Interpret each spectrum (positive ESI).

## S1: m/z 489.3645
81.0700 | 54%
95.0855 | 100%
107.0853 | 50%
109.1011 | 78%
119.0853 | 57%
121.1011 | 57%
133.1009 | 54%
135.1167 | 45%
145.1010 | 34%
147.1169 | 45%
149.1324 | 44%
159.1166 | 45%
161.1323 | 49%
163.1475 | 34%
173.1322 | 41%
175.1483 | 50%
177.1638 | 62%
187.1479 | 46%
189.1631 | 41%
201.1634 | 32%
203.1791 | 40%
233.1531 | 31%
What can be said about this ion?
Small ions: 173.1322 C13H17+, 163.1475 C12H19+, 161.1323 C12H17+, 159.1166 C12H15+, 149.1324 C11H17+, 147.1169 C11H15+, 145.1010 C11H13+, 135.1167 C10H15+, 133.1009 C10H13+, 119.0853 C9H11+, 109.1011 C8H13+, 107.0853 C8H11+, 95.0855 C7H11+, 81.0700 C6H9+. Ranked ion formulas (unconfirmed): C24H49N4O6+ (score 0.23, explains 100%). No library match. Eluted at 276 s.

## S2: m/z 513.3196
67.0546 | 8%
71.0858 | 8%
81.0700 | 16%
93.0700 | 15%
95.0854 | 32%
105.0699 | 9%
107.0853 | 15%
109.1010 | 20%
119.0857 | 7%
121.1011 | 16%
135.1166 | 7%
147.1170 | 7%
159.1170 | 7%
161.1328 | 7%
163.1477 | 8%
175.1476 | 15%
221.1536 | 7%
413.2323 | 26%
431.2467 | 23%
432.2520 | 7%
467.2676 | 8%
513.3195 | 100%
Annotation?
Ion C29H46NaO6+, likely [M+Na]+ of C29H46O6; structure open. A better scan would help confirm this. (p = 0.86). Eluted at 278 s.
Structure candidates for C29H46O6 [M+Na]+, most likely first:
- C=C(C)C(CC(O)C(C)(O)C1CCC2C3=CC(=O)C4CC(O)C(O)CC4(C)C3CCC21C)C(C)O, p=0.12
- something else, p=0.88
Annotated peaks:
- m/z 513.3195 C29H46NaO6+ precursor
- m/z 221.1536 C14H21O2+
- m/z 175.1476 C13H19+
- m/z 163.1477 C12H19+
- m/z 161.1328 C12H17+
- m/z 159.1170 C12H15+
- m/z 147.1170 C11H15+
- m/z 135.1166 C10H15+
- m/z 119.0857 C9H11+
- m/z 109.1010 C8H13+
- m/z 107.0853 C8H11+
- m/z 105.0699 C8H9+
- m/z 95.0854 C7H11+
- m/z 93.0700 C7H9+
- m/z 81.0700 C6H9+
- m/z 71.0858 C5H11+
- m/z 67.0546 C5H7+

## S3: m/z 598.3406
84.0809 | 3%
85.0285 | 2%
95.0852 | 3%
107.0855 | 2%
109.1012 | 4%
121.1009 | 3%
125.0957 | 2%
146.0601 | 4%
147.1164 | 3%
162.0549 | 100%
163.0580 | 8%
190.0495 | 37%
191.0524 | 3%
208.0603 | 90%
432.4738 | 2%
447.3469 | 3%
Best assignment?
Ranked ion formulas (unconfirmed): C31H52NO8S+ (score 0.22, explains 92%). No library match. Eluted at 272 s.

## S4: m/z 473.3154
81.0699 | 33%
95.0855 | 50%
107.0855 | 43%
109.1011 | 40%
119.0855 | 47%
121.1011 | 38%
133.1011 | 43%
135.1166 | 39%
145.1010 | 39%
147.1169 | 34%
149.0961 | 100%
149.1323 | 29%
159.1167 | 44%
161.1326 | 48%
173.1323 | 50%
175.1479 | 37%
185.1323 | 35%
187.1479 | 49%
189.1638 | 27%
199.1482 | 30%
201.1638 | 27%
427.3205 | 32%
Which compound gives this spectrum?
Ranked ion formulas (unconfirmed): C31H41N2O2+ (score 0.67, explains 100%). The first would be C31H40N2O2 as [M+H]+. Under C31H41N2O2+: fragment formulas: 201.1638 C15H21+, 199.1482 C15H19+, 189.1638 C14H21+, 187.1479 C14H19+, 185.1323 C14H17+, 175.1479 C13H19+, 173.1323 C13H17+, 161.1326 C12H17+, 159.1167 C12H15+, 149.1323 C11H17+, 149.0961 C10H13O+, 147.1169 C11H15+, 145.1010 C11H13+, 135.1166 C10H15+, 133.1011 C10H13+, 119.0855 C9H11+, 109.1011 C8H13+, 107.0855 C8H11+, 95.0855 C7H11+, 81.0699 C6H9+. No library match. Eluted at 260 s.

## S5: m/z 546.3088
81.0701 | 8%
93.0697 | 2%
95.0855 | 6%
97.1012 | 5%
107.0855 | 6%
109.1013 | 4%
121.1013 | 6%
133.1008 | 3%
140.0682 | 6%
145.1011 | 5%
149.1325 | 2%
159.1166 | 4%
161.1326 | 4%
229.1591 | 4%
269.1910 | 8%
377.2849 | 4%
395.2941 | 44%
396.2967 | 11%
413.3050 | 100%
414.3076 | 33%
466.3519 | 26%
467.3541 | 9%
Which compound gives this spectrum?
Ion formula probably C27H48NO8S+. A better scan would help confirm this. Eluted at 260 s.

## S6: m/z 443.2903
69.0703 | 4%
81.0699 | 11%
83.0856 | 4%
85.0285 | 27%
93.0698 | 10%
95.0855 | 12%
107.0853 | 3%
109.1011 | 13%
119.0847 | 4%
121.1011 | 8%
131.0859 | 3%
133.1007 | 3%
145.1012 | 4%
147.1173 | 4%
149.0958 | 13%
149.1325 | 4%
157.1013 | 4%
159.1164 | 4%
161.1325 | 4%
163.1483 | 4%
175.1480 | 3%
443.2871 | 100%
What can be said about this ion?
Small ions: 163.1483 C12H19+, 161.1325 C12H17+, 159.1164 C12H15+, 157.1013 C12H13+, 149.1325 C11H17+, 147.1173 C11H15+, 145.1012 C11H13+, 133.1007 C10H13+, 131.0859 C10H11+, 119.0847 C9H11+, 109.1011 C8H13+, 107.0853 C8H11+, 95.0855 C7H11+, 93.0698 C7H9+, 85.0285 C4H5O2+, 83.0856 C6H11+, 81.0699 C6H9+, 69.0703 C5H9+. Ranked ion formulas (unconfirmed): C26H39N2O4+ (score 0.46, explains 100%). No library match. Eluted at 278 s.

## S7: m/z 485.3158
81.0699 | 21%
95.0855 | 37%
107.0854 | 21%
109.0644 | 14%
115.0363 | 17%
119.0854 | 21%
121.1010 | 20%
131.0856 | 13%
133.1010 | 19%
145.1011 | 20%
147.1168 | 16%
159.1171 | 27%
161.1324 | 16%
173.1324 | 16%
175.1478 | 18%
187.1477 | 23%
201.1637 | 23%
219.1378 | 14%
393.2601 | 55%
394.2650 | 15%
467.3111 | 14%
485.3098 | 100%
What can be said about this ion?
Small ions: 173.1324 C13H17+, 161.1324 C12H17+, 159.1171 C12H15+, 147.1168 C11H15+, 145.1011 C11H13+, 133.1010 C10H13+, 131.0856 C10H11+, 119.0854 C9H11+, 107.0854 C8H11+, 95.0855 C7H11+, 81.0699 C6H9+. No formula scored well. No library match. Eluted at 274 s.

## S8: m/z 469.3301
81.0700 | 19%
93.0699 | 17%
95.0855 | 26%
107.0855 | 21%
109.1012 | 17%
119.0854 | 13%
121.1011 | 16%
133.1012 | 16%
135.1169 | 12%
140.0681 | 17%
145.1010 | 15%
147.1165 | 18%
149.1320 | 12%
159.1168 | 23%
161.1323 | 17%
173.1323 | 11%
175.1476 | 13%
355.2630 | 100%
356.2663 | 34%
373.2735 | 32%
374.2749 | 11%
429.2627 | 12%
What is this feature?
The ion is C30H45O4+. A better scan would help confirm this. (p = 0.98). Eluted at 258 s.
Annotated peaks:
- m/z 373.2735 C24H37O3+ (loss of C6H8O)
- m/z 355.2630 C24H35O2+
- m/z 175.1476 C13H19+
- m/z 173.1323 C13H17+
- m/z 161.1323 C12H17+
- m/z 159.1168 C12H15+
- m/z 149.1320 C11H17+
- m/z 147.1165 C11H15+
- m/z 145.1010 C11H13+
- m/z 135.1169 C10H15+
- m/z 133.1012 C10H13+
- m/z 119.0854 C9H11+
- m/z 109.1012 C8H13+
- m/z 107.0855 C8H11+
- m/z 95.0855 C7H11+
- m/z 93.0699 C7H9+
- m/z 81.0700 C6H9+

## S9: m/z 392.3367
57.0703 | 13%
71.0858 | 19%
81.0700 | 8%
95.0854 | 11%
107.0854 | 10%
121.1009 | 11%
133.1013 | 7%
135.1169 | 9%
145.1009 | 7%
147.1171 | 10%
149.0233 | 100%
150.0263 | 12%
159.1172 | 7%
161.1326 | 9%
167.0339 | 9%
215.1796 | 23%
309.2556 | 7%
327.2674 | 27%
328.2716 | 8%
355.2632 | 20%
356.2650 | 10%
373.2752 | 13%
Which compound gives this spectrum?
Small ions: 161.1326 C12H17+, 159.1172 C12H15+, 147.1171 C11H15+, 145.1009 C11H13+, 135.1169 C10H15+, 133.1013 C10H13+, 107.0854 C8H11+, 95.0854 C7H11+, 81.0700 C6H9+, 71.0858 C5H11+, 57.0703 C4H9+. No formula scored well. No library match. Eluted at 264 s.

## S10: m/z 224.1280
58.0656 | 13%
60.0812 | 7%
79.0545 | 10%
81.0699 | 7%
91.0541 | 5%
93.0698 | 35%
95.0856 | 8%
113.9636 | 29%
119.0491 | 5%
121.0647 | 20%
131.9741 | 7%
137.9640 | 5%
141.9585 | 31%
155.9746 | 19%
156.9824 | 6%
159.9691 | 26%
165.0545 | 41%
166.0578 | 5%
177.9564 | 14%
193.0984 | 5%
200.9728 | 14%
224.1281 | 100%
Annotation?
The ion is C12H18NO3+. Eluted at 272 s.

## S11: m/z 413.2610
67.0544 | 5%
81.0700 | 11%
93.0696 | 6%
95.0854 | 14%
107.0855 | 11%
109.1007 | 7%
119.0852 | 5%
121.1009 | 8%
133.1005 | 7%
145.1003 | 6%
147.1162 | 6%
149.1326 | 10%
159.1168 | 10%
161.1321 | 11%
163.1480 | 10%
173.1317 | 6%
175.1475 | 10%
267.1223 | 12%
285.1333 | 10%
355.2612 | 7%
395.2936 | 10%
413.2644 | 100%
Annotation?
Small ions: 173.1317 C13H17+, 163.1480 C12H19+, 161.1321 C12H17+, 159.1168 C12H15+, 149.1326 C11H17+, 147.1162 C11H15+, 145.1003 C11H13+, 133.1005 C10H13+, 119.0852 C9H11+, 109.1007 C8H13+, 107.0855 C8H11+, 95.0854 C7H11+, 93.0696 C7H9+, 81.0700 C6H9+, 67.0544 C5H7+. No formula scored well. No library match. Eluted at 277 s.

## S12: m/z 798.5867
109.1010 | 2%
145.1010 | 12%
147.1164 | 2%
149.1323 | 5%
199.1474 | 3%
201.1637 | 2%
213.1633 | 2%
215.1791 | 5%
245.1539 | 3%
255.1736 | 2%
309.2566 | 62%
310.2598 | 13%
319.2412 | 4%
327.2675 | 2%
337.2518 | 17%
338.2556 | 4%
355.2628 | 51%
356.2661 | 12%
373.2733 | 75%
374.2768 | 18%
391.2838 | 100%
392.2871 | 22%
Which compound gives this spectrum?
[2M+NH4]+ of C24H38O4; probably 12-Ketolithocholic acid, CC(CCC(=O)O)C1CCC2C3CCC4CC(O)CCC4(C)C3CC(=O)C12C or a near isomer. Class: Steroids and steroid derivatives. This ion alone may not settle the call. (p = 0.78). Eluted at 283 s.
Annotated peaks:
- m/z 391.2838 C24H39O4+
- m/z 373.2733 C24H37O3+
- m/z 355.2628 C24H35O2+
- m/z 337.2518 C24H33O+
- m/z 319.2412 C24H31+
- m/z 309.2566 C23H33+
- m/z 215.1791 C16H23+
- m/z 149.1323 C11H17+
- m/z 145.1010 C11H13+

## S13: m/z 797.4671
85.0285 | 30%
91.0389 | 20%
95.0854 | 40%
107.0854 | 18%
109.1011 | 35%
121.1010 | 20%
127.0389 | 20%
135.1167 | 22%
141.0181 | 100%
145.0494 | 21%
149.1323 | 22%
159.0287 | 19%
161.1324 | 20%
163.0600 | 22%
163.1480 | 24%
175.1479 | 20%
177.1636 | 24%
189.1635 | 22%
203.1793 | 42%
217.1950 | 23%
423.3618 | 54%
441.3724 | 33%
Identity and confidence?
Tentatively Soyasaponin III, CC1(C)CC(O)C2(C)CCC3(C)C(=CCC4C5(C)CCC(OC6OC(C(=O)O)C(O)C(O)C6OC6OC(CO)C(O)C(O)C6O)C(C)(CO)C5CCC43C)C2C1 or a related isomer (C42H68O14, [M+H]+). (p = 0.52). Eluted at 266 s.
Structure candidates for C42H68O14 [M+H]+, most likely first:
- Soyasaponin III, CC1(C)CC(O)C2(C)CCC3(C)C(=CCC4C5(C)CCC(OC6OC(C(=O)O)C(O)C(O)C6OC6OC(CO)C(O)C(O)C6O)C(C)(CO)C5CCC43C)C2C1, p=0.29
- something else, p=0.71
Annotated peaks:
- m/z 441.3724 C30H49O2+
- m/z 423.3618 C30H47O+
- m/z 217.1950 C16H25+
- m/z 203.1793 C15H23+
- m/z 189.1635 C14H21+
- m/z 177.1636 C13H21+
- m/z 175.1479 C13H19+
- m/z 163.1480 C12H19+
- m/z 163.0600 C6H11O5+
- m/z 161.1324 C12H17+
- m/z 159.0287 C6H7O5+
- m/z 149.1323 C11H17+
- m/z 145.0494 C6H9O4+
- m/z 141.0181 C6H5O4+
- m/z 135.1167 C10H15+
- m/z 127.0389 C6H7O3+
- m/z 109.1011 C8H13+
- m/z 107.0854 C8H11+
- m/z 95.0854 C7H11+
- m/z 91.0389 C3H7O3+
- m/z 85.0285 C4H5O2+

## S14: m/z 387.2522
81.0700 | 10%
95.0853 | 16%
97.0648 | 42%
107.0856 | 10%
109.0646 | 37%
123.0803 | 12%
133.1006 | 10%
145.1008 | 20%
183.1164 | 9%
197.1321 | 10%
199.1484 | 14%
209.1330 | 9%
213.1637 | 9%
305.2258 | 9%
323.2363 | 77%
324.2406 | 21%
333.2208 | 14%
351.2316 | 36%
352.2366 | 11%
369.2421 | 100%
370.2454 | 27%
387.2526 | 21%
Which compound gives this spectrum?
Tentatively 3,12-Dioxochol-4-en-24-oic Acid, CC(CCC(=O)O)C1CCC2C3CCC4=CC(=O)CCC4(C)C3CC(=O)C12C or a related isomer (C24H34O4, [M+H]+). (p = 0.50). Eluted at 265 s.
Structure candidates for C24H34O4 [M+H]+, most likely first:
- 3,12-Dioxochol-4-en-24-oic Acid, CC(CCC(=O)O)C1CCC2C3CCC4=CC(=O)CCC4(C)C3CC(=O)C12C, p=0.40
- CC12CCC(=O)C=C1CCC1C2CCC2(C)C1C1CCC1C2(O)CCC(=O)O, p=0.03
- something else, p=0.57
Annotated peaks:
- m/z 387.2526 C24H35O4+ precursor
- m/z 369.2421 C24H33O3+ (loss of H2O)
- m/z 351.2316 C24H31O2+ (loss of 2 H2O)
- m/z 333.2208 C24H29O+ (loss of 3 H2O)
- m/z 323.2363 C23H31O+ (loss of CH2O2 + H2O)
- m/z 305.2258 C23H29+ (loss of CH6O4)
- m/z 213.1637 C16H21+
- m/z 209.1330 C16H17+
- m/z 199.1484 C15H19+
- m/z 197.1321 C15H17+
- m/z 183.1164 C14H15+
- m/z 145.1008 C11H13+
- m/z 133.1006 C10H13+
- m/z 123.0803 C8H11O+
- m/z 109.0646 C7H9O+
- m/z 107.0856 C8H11+
- m/z 97.0648 C6H9O+
- m/z 95.0853 C7H11+
- m/z 81.0700 C6H9+

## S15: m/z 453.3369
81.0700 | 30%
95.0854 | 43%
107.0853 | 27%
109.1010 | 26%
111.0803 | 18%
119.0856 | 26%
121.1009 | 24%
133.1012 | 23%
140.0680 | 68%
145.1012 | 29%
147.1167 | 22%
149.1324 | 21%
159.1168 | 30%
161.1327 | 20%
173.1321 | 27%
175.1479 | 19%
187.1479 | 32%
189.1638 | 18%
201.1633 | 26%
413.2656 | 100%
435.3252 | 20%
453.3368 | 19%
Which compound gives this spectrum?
The ion is C30H45O3+. (p = 1.00). Eluted at 274 s.
Annotated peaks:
- m/z 453.3368 C30H45O3+ precursor
- m/z 435.3252 C30H43O2+ (loss of H2O)
- m/z 201.1633 C15H21+
- m/z 189.1638 C14H21+
- m/z 187.1479 C14H19+
- m/z 175.1479 C13H19+
- m/z 173.1321 C13H17+
- m/z 161.1327 C12H17+
- m/z 159.1168 C12H15+
- m/z 149.1324 C11H17+
- m/z 147.1167 C11H15+
- m/z 145.1012 C11H13+
- m/z 133.1012 C10H13+
- m/z 119.0856 C9H11+
- m/z 111.0803 C7H11O+
- m/z 109.1010 C8H13+
- m/z 107.0853 C8H11+
- m/z 95.0854 C7H11+
- m/z 81.0700 C6H9+

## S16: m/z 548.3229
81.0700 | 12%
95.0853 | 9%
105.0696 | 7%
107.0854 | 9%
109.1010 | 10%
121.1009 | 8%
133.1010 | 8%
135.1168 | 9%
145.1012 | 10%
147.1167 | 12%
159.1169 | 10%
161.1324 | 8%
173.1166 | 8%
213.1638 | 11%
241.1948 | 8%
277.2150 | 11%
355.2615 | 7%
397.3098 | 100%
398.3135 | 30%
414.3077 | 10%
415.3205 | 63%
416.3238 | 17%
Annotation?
Ion C27H50NO8S+, likely [M+NH4]+ of C27H46O8S; structure open. Eluted at 265 s.

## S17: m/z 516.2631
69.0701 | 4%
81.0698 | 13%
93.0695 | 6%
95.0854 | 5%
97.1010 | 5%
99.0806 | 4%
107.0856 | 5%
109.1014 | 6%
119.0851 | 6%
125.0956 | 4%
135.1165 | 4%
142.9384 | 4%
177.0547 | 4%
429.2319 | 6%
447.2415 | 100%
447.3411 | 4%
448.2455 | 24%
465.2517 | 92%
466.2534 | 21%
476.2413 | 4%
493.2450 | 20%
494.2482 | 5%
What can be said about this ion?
Small ions: 119.0851 C9H11+, 109.1014 C8H13+, 93.0695 C7H9+, 81.0698 C6H9+. Ranked ion formulas (unconfirmed): C25H42NO8S+ (score 0.20, explains 87%). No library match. Eluted at 273 s.

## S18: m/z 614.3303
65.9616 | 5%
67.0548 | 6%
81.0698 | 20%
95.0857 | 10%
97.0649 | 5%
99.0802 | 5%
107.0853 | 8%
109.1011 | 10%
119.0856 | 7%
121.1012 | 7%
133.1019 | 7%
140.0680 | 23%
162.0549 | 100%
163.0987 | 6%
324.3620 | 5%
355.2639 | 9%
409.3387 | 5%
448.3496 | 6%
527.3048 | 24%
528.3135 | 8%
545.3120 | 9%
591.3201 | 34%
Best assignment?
Ion formula probably C34H48NO9+. (p = 0.55). Eluted at 277 s.
Structure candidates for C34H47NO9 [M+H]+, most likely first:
- Oleficin, CC(C=CC=CC=CC=CC=CC(O)=C1C(=O)C(CCC(=O)O)N(C)C1=O)=CC(C)C(OC1CC(O)C(O)C(C)O1)C(C)C, p=0.25
- something else, p=0.75
Annotated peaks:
- m/z 545.3120 C31H45O8+ (loss of C3H3NO)
- m/z 355.2639 C24H35O2+
- m/z 162.0549 C9H8NO2+
- m/z 133.1019 C10H13+
- m/z 119.0856 C9H11+
- m/z 109.1011 C8H13+
- m/z 107.0853 C8H11+
- m/z 99.0802 C6H11O+
- m/z 97.0649 C6H9O+
- m/z 95.0857 C7H11+
- m/z 81.0698 C6H9+
- m/z 67.0548 C5H7+

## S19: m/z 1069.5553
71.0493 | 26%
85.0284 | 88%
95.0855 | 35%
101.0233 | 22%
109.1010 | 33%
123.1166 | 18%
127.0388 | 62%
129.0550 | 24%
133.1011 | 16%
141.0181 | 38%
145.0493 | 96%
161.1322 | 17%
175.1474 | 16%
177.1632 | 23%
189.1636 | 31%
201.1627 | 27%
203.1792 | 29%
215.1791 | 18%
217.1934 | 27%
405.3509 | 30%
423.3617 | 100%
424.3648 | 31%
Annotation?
[M+H]+ of C54H84O21; probably Soyasaponin bg, CC1=C(O)C(=O)CC(OC2CC(C)(C)CC3C4=CCC5C6(C)CCC(OC7OC(C(=O)O)C(O)C(O)C7OC7OC(CO)C(O)C(O)C7OC7OC(C)C(O)C(O)C7O)C(C)(CO)C6CCC5(C)C4(C)CCC23C)O1 or a near isomer. (p = 0.89). Eluted at 277 s.
Structure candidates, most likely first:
- Soyasaponin bg, CC1=C(O)C(=O)CC(OC2CC(C)(C)CC3C4=CCC5C6(C)CCC(OC7OC(C(=O)O)C(O)C(O)C7OC7OC(CO)C(O)C(O)C7OC7OC(C)C(O)C(O)C7O)C(C)(CO)C6CCC5(C)C4(C)CCC23C)O1 as [M+H]+, p=0.21
- Primulic acid, CC1OC(OC2C(OC3CCC4(C)C(CCC5(C)C4CC=C4C6CC(C)(C)CCC6(CO)C(O)CC45C)C3(C)C)OC(C(=O)O)C(OC3OC(COC4OC(CO)C(O)C(O)C4O)C(O)C(O)C3O)C2O)C(O)C(O)C1O as [M+H-2H2O]+, p=0.03
- something else, p=0.76
Annotated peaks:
- m/z 423.3617 C30H47O+
- m/z 405.3509 C30H45+
- m/z 215.1791 C16H23+
- m/z 203.1792 C15H23+
- m/z 201.1627 C15H21+
- m/z 189.1636 C14H21+
- m/z 177.1632 C13H21+
- m/z 175.1474 C13H19+
- m/z 161.1322 C12H17+
- m/z 145.0493 C6H9O4+
- m/z 141.0181 C6H5O4+
- m/z 133.1011 C10H13+
- m/z 129.0550 C6H9O3+
- m/z 127.0388 C6H7O3+
- m/z 123.1166 C9H15+
- m/z 109.1010 C8H13+
- m/z 101.0233 C4H5O3+
- m/z 95.0855 C7H11+
- m/z 85.0284 C4H5O2+
- m/z 71.0493 C4H7O+

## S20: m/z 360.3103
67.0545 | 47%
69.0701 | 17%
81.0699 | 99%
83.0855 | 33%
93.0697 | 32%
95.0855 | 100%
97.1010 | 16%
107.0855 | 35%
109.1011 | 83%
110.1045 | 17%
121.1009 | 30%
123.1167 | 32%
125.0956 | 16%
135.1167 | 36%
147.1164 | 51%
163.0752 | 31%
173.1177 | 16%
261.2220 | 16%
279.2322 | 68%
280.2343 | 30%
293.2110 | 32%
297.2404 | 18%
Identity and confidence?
Ion C20H42NO4+, likely [M+NH4]+ of C20H38O4; structure open. (p = 0.85). Eluted at 279 s.
Annotated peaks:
- m/z 297.2404 C18H33O3+ (loss of C2H9NO)
- m/z 279.2322 C18H31O2+ (loss of C2H11NO2)
- m/z 261.2220 C18H29O+ (loss of C2H13NO3)
- m/z 173.1177 C9H17O3+
- m/z 147.1164 C11H15+
- m/z 135.1167 C10H15+
- m/z 125.0956 C8H13O+
- m/z 123.1167 C9H15+
- m/z 109.1011 C8H13+
- m/z 107.0855 C8H11+
- m/z 97.1010 C7H13+
- m/z 95.0855 C7H11+
- m/z 93.0697 C7H9+
- m/z 83.0855 C6H11+
- m/z 81.0699 C6H9+
- m/z 69.0701 C5H9+
- m/z 67.0545 C5H7+

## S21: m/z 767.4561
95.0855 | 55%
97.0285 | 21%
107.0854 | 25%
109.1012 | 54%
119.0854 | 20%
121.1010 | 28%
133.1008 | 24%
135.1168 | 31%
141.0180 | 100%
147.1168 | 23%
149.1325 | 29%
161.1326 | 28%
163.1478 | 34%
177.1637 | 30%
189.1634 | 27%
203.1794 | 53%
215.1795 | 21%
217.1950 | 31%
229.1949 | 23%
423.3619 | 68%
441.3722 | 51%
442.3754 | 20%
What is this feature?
[M+H]+ of C41H66O13; probably Soyasaponin IV, CC1(C)CC(O)C2(C)CCC3(C)C(=CCC4C5(C)CCC(OC6OC(C(=O)O)C(O)C(O)C6OC6OCC(O)C(O)C6O)C(C)(CO)C5CCC43C)C2C1 or a near isomer. Class: Prenol lipids. (p = 0.89). Eluted at 268 s.
Structure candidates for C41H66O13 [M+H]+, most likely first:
- Soyasaponin IV, CC1(C)CC(O)C2(C)CCC3(C)C(=CCC4C5(C)CCC(OC6OC(C(=O)O)C(O)C(O)C6OC6OCC(O)C(O)C6O)C(C)(CO)C5CCC43C)C2C1, p=0.18
- something else, p=0.82
Annotated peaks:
- m/z 441.3722 C30H49O2+
- m/z 423.3619 C30H47O+
- m/z 229.1949 C17H25+
- m/z 217.1950 C16H25+
- m/z 215.1795 C16H23+
- m/z 203.1794 C15H23+
- m/z 189.1634 C14H21+
- m/z 177.1637 C13H21+
- m/z 163.1478 C12H19+
- m/z 161.1326 C12H17+
- m/z 149.1325 C11H17+
- m/z 147.1168 C11H15+
- m/z 141.0180 C6H5O4+
- m/z 135.1168 C10H15+
- m/z 133.1008 C10H13+
- m/z 119.0854 C9H11+
- m/z 109.1012 C8H13+
- m/z 107.0854 C8H11+
- m/z 97.0285 C5H5O2+
- m/z 95.0855 C7H11+

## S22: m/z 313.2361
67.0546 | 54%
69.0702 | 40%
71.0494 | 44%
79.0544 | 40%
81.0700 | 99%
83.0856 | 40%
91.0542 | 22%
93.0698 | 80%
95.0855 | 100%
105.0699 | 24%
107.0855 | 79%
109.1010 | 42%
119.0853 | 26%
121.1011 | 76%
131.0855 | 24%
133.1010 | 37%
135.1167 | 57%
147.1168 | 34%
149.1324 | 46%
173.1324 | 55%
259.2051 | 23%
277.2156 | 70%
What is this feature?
A weak lead: FA 18:1;O3, C18H34O5, [M+H-H2O]+. (p = 0.50). Eluted at 275 s.
Annotated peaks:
- m/z 277.2156 C18H29O2+ (loss of 2 H2O)
- m/z 259.2051 C18H27O+ (loss of 3 H2O)
- m/z 149.1324 C11H17+
- m/z 147.1168 C11H15+
- m/z 135.1167 C10H15+
- m/z 133.1010 C10H13+
- m/z 131.0855 C10H11+
- m/z 119.0853 C9H11+
- m/z 109.1010 C8H13+
- m/z 107.0855 C8H11+
- m/z 105.0699 C8H9+
- m/z 95.0855 C7H11+
- m/z 93.0698 C7H9+
- m/z 91.0542 C7H7+
- m/z 83.0856 C6H11+
- m/z 81.0700 C6H9+
- m/z 79.0544 C6H7+
- m/z 71.0494 C4H7O+
- m/z 69.0702 C5H9+
- m/z 67.0546 C5H7+

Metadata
Sample origin: Mus musculus
Instrument: Q Exactive
Study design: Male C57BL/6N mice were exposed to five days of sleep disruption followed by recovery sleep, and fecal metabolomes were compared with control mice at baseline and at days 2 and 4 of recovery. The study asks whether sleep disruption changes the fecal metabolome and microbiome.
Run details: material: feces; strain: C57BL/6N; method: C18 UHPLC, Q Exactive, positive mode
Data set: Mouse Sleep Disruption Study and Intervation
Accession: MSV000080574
